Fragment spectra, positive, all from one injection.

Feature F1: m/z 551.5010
95.0850[30] = C7H11+,
97.1006[11] = C7H13+,
109.1007[22] = C8H13+,
111.1164[4] = C8H15+,
123.1164[14] = C9H15+,
137.1321[8] = C10H17+,
239.2363[22] = C16H31O+,
439.2018[7],
495.2643[14],
551.5018[100] = C35H67O4+ precursor
Call: Composition C35H67O4+; not identified further. Likely class: Glycerolipids. RT 62.0 min.

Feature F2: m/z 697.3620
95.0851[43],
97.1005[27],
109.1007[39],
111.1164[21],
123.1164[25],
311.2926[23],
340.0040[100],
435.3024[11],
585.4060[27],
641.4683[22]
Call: Small ions: 123.1164 C9H15+, 111.1164 C8H15+, 109.1007 C8H13+, 97.1005 C7H13+, 95.0851 C7H11+. No confident formula. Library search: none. RT 62.1 min.

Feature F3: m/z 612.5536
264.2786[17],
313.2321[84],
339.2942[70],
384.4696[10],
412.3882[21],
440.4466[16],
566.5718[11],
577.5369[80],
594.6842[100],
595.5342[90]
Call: Ion formula probably C37H74NO5+. Some main peaks are unassigned, so the spectrum may be mixed. RT 62.2 min.

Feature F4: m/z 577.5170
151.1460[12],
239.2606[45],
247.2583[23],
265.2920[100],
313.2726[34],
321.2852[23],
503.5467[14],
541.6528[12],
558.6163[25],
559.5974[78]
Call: Ion formula probably C37H69O4+. RT 62.3 min.

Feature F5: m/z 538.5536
95.0849[15] = C7H11+,
109.1008[13] = C8H13+,
123.1165[11] = C9H15+,
183.1740[12] = C12H23O+,
239.2362[100] = C16H31O+,
254.2831[17] = C17H36N+,
267.2674[95] = C18H35O+,
272.2944[9] = C17H38NO+,
282.3153[11] = C19H40N+,
520.5400[35]
Call: Likely formula C35H71NO2 ([M+H]+, ion C35H72NO2+). RT 62.3 min.

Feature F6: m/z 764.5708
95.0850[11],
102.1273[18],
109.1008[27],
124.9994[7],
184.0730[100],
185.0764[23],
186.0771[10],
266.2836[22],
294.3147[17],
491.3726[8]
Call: Small ions: 109.1008 C8H13+, 102.1273 C6H16N+, 95.0850 C7H11+. No confident formula. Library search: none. RT 62.4 min.

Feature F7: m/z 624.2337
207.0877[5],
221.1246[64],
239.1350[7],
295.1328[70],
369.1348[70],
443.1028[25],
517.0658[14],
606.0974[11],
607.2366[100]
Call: Likely siloxane background ion. A better scan would help confirm this. RT 62.5 min.

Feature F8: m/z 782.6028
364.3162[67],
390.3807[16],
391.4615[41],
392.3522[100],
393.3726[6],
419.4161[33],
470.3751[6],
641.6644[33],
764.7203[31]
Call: Composition C45H85NO7P+; not identified further. A better scan would help confirm this. RT 62.6 min.

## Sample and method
Source: Homo sapiens
Acquired on: LTQ Orbitrap Velos
Material: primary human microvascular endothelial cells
Extract: MPLEx chloroform phase (lipids)
Method: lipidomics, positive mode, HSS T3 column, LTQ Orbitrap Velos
Treatment: mock infection
Time: 0 h
Study: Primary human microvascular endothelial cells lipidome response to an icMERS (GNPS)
Tags: omics, lipidomics, MERS-CoV
Repository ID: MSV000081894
